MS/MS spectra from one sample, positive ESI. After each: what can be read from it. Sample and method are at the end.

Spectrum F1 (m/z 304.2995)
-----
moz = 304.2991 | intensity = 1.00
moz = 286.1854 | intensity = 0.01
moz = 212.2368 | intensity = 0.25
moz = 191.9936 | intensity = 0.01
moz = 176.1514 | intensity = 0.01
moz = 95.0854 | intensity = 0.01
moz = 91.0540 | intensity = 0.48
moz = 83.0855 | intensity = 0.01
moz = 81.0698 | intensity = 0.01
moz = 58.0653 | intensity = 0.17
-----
Likely Benzododecinium, CCCCCCCCCCCC[N+](C)(C)Cc1ccccc1 or a close isomer (C21H38N, [M]+). Confidence 0.82. RT 10.4 min.
Peak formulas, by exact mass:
58.0653: C3H8N+
91.0540: C7H7+
212.2368: C14H30N+
304.2991: precursor
Ranked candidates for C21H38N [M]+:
Benzododecinium, CCCCCCCCCCCC[N+](C)(C)Cc1ccccc1 (0.82)
other (0.18)

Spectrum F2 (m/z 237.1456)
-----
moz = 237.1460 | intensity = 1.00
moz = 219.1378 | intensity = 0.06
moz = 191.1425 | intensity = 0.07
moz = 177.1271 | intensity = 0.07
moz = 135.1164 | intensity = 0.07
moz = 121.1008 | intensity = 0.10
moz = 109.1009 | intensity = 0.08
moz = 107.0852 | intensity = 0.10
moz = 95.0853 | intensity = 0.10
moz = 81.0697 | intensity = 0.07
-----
Ion formula probably C12H22NaO3+. This scan alone may not settle the call. Confidence 0.77. RT 9.8 min.
Peak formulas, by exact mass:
81.0697: C6H9+
95.0853: C7H11+
107.0852: C8H11+
109.1009: C8H13+
121.1008: C9H13+
135.1164: C10H15+
177.1271: C12H17O+
237.1460: precursor

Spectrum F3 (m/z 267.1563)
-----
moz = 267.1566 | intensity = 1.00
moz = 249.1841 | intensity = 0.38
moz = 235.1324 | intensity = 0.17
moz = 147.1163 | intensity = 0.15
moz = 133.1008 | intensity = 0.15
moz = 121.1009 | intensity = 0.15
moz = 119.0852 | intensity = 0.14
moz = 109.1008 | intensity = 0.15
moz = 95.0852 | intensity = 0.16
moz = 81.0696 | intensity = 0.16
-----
Composition C13H24NaO4+; not identified further. This ion alone may not settle the call. Confidence 0.98. RT 9.7 min.
Peak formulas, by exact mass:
81.0696: C6H9+
95.0852: C7H11+
109.1008: C8H13+
119.0852: C9H11+
121.1009: C9H13+
133.1008: C10H13+
147.1163: C11H15+
267.1566: precursor

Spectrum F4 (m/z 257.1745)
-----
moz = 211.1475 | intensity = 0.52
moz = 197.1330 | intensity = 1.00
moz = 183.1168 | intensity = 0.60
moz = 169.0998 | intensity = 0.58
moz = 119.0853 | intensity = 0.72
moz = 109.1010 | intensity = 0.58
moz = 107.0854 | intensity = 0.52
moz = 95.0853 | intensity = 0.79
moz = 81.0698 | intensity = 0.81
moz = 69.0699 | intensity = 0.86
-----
Ion C14H25O4+, likely [M+H]+ of C14H24O4; structure open. Confidence 0.80. RT 10.2 min.
Peak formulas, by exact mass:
69.0699: C5H9+
81.0698: C6H9+
95.0853: C7H11+
107.0854: C8H11+
109.1010: C8H13+
119.0853: C9H11+
169.0998: C13H13+

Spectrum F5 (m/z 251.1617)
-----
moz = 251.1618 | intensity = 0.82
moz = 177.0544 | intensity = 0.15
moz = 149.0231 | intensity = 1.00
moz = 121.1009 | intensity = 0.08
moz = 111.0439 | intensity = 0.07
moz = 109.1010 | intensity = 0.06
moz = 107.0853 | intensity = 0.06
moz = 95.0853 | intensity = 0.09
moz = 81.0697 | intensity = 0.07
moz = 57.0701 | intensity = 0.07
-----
Ion formula probably C13H24NaO3+. Some main peaks are unassigned, so the spectrum may be mixed. RT 10.3 min.

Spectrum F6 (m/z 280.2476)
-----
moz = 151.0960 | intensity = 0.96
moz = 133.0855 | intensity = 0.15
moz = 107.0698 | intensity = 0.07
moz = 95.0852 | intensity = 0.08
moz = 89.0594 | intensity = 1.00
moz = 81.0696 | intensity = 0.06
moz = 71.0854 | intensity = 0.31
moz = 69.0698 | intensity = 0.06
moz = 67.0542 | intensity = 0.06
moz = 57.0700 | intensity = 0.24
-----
Tentatively 2-[2-(2-octoxyethoxy)ethoxy]ethanol, CCCCCCCCOCCOCCOCCO (C14H30O4, [M+NH4]+). Likely class: Organooxygen compounds. Confidence 0.57. RT 9.6 min.
Peak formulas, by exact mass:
57.0700: C4H9+
67.0542: C5H7+
69.0698: C5H9+
71.0854: C5H11+
81.0696: C6H9+
95.0852: C7H11+
107.0698: C4H11O3+
151.0960: C6H15O4+
Ranked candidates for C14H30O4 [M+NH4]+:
2-[2-(2-octoxyethoxy)ethoxy]ethanol, CCCCCCCCOCCOCCOCCO (0.57)
2-[2-[2-(2-ethylhexoxy)ethoxy]ethoxy]ethanol, CCCCC(CC)COCCOCCOCCO (0.03)
other (0.40)

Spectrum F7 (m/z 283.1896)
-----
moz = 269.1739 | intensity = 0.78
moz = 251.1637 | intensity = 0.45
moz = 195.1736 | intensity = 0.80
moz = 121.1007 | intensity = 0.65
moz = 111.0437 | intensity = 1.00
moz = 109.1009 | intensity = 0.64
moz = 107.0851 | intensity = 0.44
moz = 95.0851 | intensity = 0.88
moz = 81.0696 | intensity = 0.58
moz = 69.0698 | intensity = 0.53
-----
Ion C16H27O4+, likely [M+H]+ of C16H26O4; structure open. Confidence 0.85. RT 9.8 min.
Peak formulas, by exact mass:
69.0698: C5H9+
81.0696: C6H9+
95.0851: C7H11+
107.0851: C8H11+
109.1009: C8H13+
111.0437: C6H7O2+
121.1007: C9H13+
195.1736: C13H23O+
251.1637: C15H23O3+
269.1739: C15H25O4+

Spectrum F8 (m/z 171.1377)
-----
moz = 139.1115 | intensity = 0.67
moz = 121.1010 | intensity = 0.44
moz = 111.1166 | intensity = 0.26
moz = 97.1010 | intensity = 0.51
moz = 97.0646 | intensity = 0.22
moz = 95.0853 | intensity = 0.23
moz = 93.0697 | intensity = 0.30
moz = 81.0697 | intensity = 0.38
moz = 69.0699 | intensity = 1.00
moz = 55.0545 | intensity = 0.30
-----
Tentatively the lipid FA 9:1 methyl ester (C10H18O2, [M+H]+). Confidence 0.52. RT 10.0 min.
Peak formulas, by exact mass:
55.0545: C4H7+
69.0699: C5H9+
81.0697: C6H9+
93.0697: C7H9+
95.0853: C7H11+
97.0646: C6H9O+
97.1010: C7H13+
111.1166: C8H15+
121.1010: C9H13+
139.1115: C9H15O+

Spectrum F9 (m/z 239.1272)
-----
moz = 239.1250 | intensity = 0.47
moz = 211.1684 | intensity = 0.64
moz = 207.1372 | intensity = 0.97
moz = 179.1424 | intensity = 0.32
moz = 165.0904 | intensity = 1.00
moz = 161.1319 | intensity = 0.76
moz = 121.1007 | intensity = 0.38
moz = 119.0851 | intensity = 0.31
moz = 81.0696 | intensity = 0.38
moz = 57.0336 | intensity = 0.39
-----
Ion formula probably C13H19O4+. This scan alone may not settle the call. Confidence 0.89. RT 9.5 min.
Peak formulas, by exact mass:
57.0336: C3H5O+
81.0696: C6H9+
119.0851: C9H11+
121.1007: C9H13+
161.1319: C12H17+
165.0904: C10H13O2+
239.1250: precursor

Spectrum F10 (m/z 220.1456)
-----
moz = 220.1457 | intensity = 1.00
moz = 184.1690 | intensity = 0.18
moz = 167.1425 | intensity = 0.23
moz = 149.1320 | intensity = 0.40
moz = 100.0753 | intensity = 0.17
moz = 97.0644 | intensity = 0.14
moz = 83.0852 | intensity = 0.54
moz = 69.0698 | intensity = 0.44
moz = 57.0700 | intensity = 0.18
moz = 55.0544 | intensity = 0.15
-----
Precursor loses HCl to 184.1690. Fragments with one fitting formula: 149.1320 C11H17+, 83.0852 C6H11+, 69.0698 C5H9+, 57.0700 C4H9+, 55.0544 C4H7+. RT 9.6 min.

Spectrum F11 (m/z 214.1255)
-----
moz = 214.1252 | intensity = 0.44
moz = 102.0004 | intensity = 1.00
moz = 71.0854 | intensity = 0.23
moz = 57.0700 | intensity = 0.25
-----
[M+H]+ of C11H19NOS, probably Octhilinone, CCCCCCCCn1sccc1=O. Confidence 0.73. RT 9.8 min.
Peak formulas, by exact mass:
57.0700: C4H9+ (*CCCC)
71.0854: C5H11+ (*CCCCC)
102.0004: C3H4NOS+
214.1252: precursor
Ranked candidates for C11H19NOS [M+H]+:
Octhilinone, CCCCCCCCn1sccc1=O (0.73)
other (0.27)

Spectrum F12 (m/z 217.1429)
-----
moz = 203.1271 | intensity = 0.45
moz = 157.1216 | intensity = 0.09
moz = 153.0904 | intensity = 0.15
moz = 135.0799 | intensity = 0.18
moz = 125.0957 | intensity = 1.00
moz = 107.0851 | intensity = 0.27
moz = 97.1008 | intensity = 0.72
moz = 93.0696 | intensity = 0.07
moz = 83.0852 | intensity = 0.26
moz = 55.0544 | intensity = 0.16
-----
[M+H]+ of C11H20O4, probably Dimethyl azelate, COC(=O)CCCCCCCC(=O)OC. Likely class: Fatty Acyls. Confidence 0.71. RT 9.5 min.
Peak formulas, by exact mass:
55.0544: C4H7+
83.0852: C6H11+
93.0696: C7H9+
97.1008: C7H13+
107.0851: C8H11+
125.0957: C8H13O+
135.0799: C9H11O+
153.0904: C9H13O2+
157.1216: C9H17O2+ (*CCCCCCCC(=O)OC)
203.1271: C10H19O4+
Ranked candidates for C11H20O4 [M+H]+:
Dimethyl azelate, COC(=O)CCCCCCCC(=O)OC (0.71)
10-Methoxy-10-oxodecanoic acid, COC(=O)CCCCCCCCC(=O)O (0.04)
other (0.25)

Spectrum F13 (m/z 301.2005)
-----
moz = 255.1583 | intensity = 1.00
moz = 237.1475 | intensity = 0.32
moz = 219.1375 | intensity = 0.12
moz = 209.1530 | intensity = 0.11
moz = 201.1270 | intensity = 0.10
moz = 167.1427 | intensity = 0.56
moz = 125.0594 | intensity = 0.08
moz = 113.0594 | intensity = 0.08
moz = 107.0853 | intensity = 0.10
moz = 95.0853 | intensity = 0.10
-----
Ion C16H29O5+, likely [M+H]+ of C16H28O5; structure open. Confidence 0.88. RT 10.1 min.
Peak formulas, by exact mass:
95.0853: C7H11+
107.0853: C8H11+
113.0594: C6H9O2+
125.0594: C7H9O2+
167.1427: C11H19O+
201.1270: C14H17O+
209.1530: C13H21O2+
219.1375: C14H19O2+
237.1475: C14H21O3+
255.1583: C14H23O4+

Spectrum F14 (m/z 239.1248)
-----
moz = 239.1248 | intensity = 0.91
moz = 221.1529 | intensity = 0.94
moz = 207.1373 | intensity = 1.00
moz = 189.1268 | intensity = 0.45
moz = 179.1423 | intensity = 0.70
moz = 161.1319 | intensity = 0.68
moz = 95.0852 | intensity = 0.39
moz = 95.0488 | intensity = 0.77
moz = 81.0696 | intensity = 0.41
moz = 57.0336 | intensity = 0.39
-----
Ion formula probably C11H20NaO4+. Confidence 0.88. RT 9.6 min.
Peak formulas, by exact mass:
57.0336: C3H5O+
81.0696: C6H9+
95.0488: C6H7O+
95.0852: C7H11+
239.1248: precursor

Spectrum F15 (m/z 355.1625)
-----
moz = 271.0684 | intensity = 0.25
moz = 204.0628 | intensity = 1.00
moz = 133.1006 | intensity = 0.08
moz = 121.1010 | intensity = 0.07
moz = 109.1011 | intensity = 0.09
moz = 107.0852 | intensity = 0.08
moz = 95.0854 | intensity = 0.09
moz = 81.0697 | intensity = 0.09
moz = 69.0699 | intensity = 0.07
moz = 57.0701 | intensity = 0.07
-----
[M+Na]+ of C18H24N2O4, probably Isoxaben, CCC(C)(CC)c1cc(NC(=O)c2c(OC)cccc2OC)on1. Confidence 0.72. RT 9.9 min.
Peak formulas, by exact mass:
57.0701: C4H9+
69.0699: C5H9+
81.0697: C6H9+
95.0854: C7H11+
107.0852: C8H11+
109.1011: C8H13+
121.1010: C9H13+
133.1006: C10H13+
204.0628: C9H11NNaO3+
271.0684: C12H12N2NaO4+
Ranked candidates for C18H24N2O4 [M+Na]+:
Isoxaben, CCC(C)(CC)c1cc(NC(=O)c2c(OC)cccc2OC)on1 (0.72)
10-(2-cyanoprop-2-enoyloxy)decyl 2-cyanoprop-2-enoate, C=C(C#N)C(=O)OCCCCCCCCCCOC(=O)C(=C)C#N (0.03)
other (0.25)

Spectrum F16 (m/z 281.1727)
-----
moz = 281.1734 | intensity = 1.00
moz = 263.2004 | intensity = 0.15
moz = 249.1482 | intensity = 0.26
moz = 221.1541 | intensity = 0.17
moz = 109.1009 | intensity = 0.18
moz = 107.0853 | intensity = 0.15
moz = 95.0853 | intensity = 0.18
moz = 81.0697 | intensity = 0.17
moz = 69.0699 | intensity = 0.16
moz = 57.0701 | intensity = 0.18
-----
Ion formula probably C14H26NaO4+. This ion alone may not settle the call. Confidence 0.85. RT 10.1 min.
Peak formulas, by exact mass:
57.0701: C4H9+
69.0699: C5H9+
81.0697: C6H9+
95.0853: C7H11+
107.0853: C8H11+
109.1009: C8H13+
221.1541: C14H21O2+
281.1734: precursor

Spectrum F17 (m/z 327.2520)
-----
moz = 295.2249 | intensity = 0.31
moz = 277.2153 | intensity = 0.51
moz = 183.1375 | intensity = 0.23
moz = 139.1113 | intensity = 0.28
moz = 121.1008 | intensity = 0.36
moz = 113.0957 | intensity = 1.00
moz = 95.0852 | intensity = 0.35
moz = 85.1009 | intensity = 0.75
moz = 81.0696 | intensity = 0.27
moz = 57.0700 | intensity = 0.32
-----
Ion formula probably C19H35O4+. This scan alone may not settle the call. Confidence 0.83. RT 9.7 min.
Peak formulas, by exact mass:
57.0700: C4H9+
81.0696: C6H9+
85.1009: C6H13+
95.0852: C7H11+
113.0957: C7H13O+
121.1008: C9H13+
139.1113: C9H15O+
183.1375: C11H19O2+
277.2153: C18H29O2+
295.2249: C18H31O3+

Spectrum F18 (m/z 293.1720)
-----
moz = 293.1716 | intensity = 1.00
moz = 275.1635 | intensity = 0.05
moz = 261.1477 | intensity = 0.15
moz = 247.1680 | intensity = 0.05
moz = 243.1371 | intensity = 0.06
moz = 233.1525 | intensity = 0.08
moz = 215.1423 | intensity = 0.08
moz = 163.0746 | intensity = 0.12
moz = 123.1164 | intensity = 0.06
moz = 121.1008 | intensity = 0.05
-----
Fragments with one fitting formula: 123.1164 C9H15+, 121.1008 C9H13+. RT 9.5 min.

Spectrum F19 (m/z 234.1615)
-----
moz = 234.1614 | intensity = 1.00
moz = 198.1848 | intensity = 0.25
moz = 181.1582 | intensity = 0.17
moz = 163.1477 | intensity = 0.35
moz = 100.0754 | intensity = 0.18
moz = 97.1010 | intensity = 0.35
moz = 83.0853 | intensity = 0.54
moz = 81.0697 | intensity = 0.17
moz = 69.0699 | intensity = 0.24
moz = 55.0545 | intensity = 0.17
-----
[M+H]+ of C12H24ClNO; a weak lead is 12-chlorododecanamide, NC(=O)CCCCCCCCCCCCl or something close to it. Confidence 0.66. RT 10.0 min.
Peak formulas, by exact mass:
55.0545: C4H7+
69.0699: C5H9+
81.0697: C6H9+
83.0853: C6H11+
97.1010: C7H13+
100.0754: C5H10NO+
198.1848: C12H24NO+
234.1614: precursor
Ranked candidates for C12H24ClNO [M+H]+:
12-chlorododecanamide, NC(=O)CCCCCCCCCCCCl (0.66)
other (0.34)

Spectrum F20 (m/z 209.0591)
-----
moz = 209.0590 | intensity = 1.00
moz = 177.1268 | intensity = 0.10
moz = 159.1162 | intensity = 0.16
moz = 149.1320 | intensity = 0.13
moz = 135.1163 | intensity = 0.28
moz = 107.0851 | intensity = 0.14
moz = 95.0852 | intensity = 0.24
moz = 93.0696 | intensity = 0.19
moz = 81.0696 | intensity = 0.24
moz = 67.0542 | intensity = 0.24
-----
Fragments with one fitting formula: 95.0852 C7H11+, 81.0696 C6H9+, 67.0542 C5H7+. RT 9.6 min.

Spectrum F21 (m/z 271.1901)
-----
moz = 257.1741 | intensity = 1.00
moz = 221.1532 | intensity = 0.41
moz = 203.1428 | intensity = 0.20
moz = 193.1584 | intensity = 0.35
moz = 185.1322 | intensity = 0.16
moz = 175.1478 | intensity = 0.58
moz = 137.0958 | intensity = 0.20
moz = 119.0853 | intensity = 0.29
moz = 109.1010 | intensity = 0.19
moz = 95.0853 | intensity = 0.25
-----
Tentatively the lipid FA 14:2;O2 methyl ester (C15H26O4, [M+H]+). Confidence 0.55. RT 10.2 min.
Peak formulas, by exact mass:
95.0853: C7H11+
109.1010: C8H13+
119.0853: C9H11+
137.0958: C9H13O+
175.1478: C13H19+
185.1322: C14H17+
193.1584: C13H21O+
203.1428: C14H19O+
221.1532: C14H21O2+
257.1741: C14H25O4+

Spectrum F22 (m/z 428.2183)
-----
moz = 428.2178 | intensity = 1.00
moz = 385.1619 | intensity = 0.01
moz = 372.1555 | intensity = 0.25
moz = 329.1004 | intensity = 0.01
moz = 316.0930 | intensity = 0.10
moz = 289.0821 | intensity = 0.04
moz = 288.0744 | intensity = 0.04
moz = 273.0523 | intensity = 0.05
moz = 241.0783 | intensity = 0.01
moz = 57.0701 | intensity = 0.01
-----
Candidate ion formulas, none certain: C24H34N3S2+, score 0.14. Precursor loses C4H8 to 372.1555. RT 10.0 min.

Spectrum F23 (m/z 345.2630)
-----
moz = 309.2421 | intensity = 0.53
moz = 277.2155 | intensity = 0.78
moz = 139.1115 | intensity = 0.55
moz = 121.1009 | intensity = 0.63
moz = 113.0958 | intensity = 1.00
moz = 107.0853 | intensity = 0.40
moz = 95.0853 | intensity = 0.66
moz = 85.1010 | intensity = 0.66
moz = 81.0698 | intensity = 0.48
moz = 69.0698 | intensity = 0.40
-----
Tentatively the lipid FA 18:1;O3 methyl ester (C19H36O5, [M+H]+). Confidence 0.52. RT 10.3 min.
Peak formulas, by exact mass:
69.0698: C5H9+
81.0698: C6H9+
85.1010: C6H13+
95.0853: C7H11+
107.0853: C8H11+
113.0958: C7H13O+
121.1009: C9H13+
139.1115: C9H15O+
277.2155: C18H29O2+
309.2421: C19H33O3+

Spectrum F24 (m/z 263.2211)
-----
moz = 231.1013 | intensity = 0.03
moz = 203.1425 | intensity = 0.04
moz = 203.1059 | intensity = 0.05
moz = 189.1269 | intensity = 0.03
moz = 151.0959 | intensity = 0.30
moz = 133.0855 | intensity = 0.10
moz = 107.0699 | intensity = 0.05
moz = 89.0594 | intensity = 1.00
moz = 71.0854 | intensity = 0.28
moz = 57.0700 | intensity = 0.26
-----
[M+H]+ of C14H30O4; a weak lead is 2-[2-(2-octoxyethoxy)ethoxy]ethanol, CCCCCCCCOCCOCCOCCO or something close to it. Likely class: Organooxygen compounds. Confidence 0.51. RT 9.6 min.
Peak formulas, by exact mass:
57.0700: C4H9+
71.0854: C5H11+
107.0699: C4H11O3+
151.0959: C6H15O4+
Ranked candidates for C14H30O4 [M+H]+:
2-[2-(2-octoxyethoxy)ethoxy]ethanol, CCCCCCCCOCCOCCOCCO (0.37)
other (0.63)

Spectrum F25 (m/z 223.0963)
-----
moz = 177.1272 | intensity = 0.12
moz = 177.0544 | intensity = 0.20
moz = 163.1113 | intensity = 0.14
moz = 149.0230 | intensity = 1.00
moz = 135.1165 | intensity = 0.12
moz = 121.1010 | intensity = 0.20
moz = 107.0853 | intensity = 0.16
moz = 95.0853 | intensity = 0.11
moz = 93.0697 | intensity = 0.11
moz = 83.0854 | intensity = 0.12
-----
[M+H]+ of C12H14O4; a weak lead is Diethyl phthalate, CCOC(=O)c1ccccc1C(=O)OCC or something close to it. Confidence 0.59. RT 9.4 min.
Peak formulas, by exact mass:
83.0854: C6H11+
93.0697: C7H9+
95.0853: C7H11+
107.0853: C8H11+
121.1010: C9H13+
135.1165: C10H15+
149.0230: C8H5O3+
177.0544: C10H9O3+
Ranked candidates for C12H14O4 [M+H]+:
Diethyl phthalate, CCOC(=O)c1ccccc1C(=O)OCC (0.23)
other (0.77)

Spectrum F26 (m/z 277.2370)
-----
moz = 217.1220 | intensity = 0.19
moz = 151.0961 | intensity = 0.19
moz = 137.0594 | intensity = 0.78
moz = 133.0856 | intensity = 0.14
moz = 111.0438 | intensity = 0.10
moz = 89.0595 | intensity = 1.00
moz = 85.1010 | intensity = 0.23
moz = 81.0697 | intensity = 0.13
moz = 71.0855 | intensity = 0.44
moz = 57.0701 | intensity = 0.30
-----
[M+H]+ of C15H32O4; a weak lead is 2-[2-(2-nonoxyethoxy)ethoxy]ethanol, CCCCCCCCCOCCOCCOCCO or something close to it. Confidence 0.50. RT 10.2 min.
Peak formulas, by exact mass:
57.0701: C4H9+
71.0855: C5H11+
81.0697: C6H9+
85.1010: C6H13+
151.0961: C6H15O4+
Ranked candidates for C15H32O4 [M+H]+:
2-[2-(2-nonoxyethoxy)ethoxy]ethanol, CCCCCCCCCOCCOCCOCCO (0.25)
other (0.75)

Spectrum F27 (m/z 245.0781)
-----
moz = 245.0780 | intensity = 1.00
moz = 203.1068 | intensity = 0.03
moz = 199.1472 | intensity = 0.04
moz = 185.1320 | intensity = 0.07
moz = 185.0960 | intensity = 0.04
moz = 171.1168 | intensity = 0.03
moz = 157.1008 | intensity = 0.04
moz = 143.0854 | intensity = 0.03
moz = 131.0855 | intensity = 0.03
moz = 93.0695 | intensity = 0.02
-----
Ion formula probably C12H14NaO4+. RT 9.4 min.

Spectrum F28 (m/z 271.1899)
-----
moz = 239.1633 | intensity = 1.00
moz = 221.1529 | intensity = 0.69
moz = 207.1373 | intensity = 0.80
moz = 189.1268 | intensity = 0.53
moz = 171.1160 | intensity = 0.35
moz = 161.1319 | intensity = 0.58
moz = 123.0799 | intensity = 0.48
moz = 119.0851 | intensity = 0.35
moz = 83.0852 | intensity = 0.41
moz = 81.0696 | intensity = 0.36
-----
Ion C15H27O4+, likely [M+H]+ of C15H26O4; structure open. Confidence 0.86. RT 9.7 min.
Peak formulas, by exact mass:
81.0696: C6H9+
83.0852: C6H11+
119.0851: C9H11+
123.0799: C8H11O+
161.1319: C12H17+
171.1160: C13H15+
189.1268: C13H17O+
207.1373: C13H19O2+
221.1529: C14H21O2+
239.1633: C14H23O3+

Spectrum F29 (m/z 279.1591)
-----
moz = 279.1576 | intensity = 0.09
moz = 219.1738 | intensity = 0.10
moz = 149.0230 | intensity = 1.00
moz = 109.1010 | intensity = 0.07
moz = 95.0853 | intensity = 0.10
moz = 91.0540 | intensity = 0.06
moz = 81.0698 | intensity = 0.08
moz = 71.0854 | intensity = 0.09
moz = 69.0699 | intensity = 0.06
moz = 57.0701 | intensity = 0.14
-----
Ion C16H23O4+, likely [M+H]+ of C16H22O4; structure open. Likely class: Benzene and substituted derivatives. Confidence 1.00. RT 10.3 min.
Peak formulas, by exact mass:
57.0701: C4H9+
69.0699: C5H9+
71.0854: C5H11+
81.0698: C6H9+
91.0540: C7H7+
95.0853: C7H11+
109.1010: C8H13+
149.0230: C8H5O3+
279.1576: precursor
Ranked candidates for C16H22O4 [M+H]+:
MEHP, CCCCC(CC)COC(=O)c1ccccc1C(=O)O (0.30)
Diisobutyl phthalate, CC(C)COC(=O)c1ccccc1C(=O)OCC(C)C (0.12)
Dibutyl phthalate, CCCCOC(=O)c1ccccc1C(=O)OCCCC (0.12)
Octyl hydrogen phthalate, CCCCCCCCOC(=O)c1ccccc1C(=O)O (0.11)
other (0.35)

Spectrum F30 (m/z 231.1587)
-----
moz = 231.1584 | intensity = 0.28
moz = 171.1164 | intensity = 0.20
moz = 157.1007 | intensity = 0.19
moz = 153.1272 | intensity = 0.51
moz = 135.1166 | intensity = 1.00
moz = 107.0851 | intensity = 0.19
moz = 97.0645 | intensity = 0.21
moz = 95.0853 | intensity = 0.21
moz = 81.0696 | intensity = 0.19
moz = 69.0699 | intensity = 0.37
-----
[M+H]+ of C12H22O4; a weak lead is 11-methoxy-11-oxoundecanoic acid, COC(=O)CCCCCCCCCC(=O)O or something close to it. Confidence 0.51. RT 10.4 min.
Peak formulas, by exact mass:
69.0699: C5H9+
81.0696: C6H9+
95.0853: C7H11+
97.0645: C6H9O+
107.0851: C8H11+
135.1166: C10H15+
153.1272: C10H17O+
231.1584: precursor
Ranked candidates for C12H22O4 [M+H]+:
11-methoxy-11-oxoundecanoic acid, COC(=O)CCCCCCCCCC(=O)O (0.11)
Dodecanedioic acid, O=C(O)CCCCCCCCCCC(=O)O (0.11)
other (0.78)

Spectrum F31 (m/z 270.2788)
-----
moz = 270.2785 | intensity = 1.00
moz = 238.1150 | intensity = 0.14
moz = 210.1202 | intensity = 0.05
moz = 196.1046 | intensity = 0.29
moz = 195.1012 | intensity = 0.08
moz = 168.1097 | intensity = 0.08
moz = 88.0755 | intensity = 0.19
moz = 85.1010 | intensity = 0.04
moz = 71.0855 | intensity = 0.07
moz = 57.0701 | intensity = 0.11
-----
Ion formula probably C17H36NO+. This scan alone may not settle the call. RT 9.4 min.

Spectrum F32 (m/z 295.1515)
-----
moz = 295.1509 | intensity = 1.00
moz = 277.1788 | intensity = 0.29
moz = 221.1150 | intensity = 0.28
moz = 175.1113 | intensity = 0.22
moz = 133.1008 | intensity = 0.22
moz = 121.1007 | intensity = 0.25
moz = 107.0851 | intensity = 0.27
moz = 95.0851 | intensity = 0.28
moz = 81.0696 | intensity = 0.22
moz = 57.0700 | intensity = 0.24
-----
Ion formula probably C16H23O5+. This scan alone may not settle the call. Confidence 0.62. RT 9.5 min.
Peak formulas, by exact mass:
57.0700: C4H9+
81.0696: C6H9+
95.0851: C7H11+
107.0851: C8H11+
121.1007: C9H13+
133.1008: C10H13+
175.1113: C12H15O+
295.1509: precursor

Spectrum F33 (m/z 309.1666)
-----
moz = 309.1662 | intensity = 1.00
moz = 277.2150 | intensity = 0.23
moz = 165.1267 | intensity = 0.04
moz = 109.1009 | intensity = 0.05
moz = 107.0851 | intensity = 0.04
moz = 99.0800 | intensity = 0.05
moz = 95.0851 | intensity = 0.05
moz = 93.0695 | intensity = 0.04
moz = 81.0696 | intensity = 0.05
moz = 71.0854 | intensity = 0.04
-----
Fragments with one fitting formula: 109.1009 C8H13+, 107.0851 C8H11+, 95.0851 C7H11+, 93.0695 C7H9+, 81.0696 C6H9+, 71.0854 C5H11+. RT 9.7 min.

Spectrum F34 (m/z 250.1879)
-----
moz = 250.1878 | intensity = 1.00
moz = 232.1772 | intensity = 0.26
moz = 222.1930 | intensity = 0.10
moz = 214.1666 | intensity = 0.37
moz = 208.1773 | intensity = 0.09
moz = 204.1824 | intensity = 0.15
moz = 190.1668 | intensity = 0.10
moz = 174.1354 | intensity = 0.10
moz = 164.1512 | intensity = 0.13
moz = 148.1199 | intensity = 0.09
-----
Ion formula probably C16H25O2+. The selected precursor is its M+1 isotope peak. RT 10.1 min.

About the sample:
Source given for the study: environmental samples
Preparation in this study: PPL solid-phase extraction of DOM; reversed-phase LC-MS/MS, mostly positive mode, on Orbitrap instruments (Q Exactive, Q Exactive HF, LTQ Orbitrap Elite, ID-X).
Method: laboratory 16
Extract: PPL solid-phase extraction
Material: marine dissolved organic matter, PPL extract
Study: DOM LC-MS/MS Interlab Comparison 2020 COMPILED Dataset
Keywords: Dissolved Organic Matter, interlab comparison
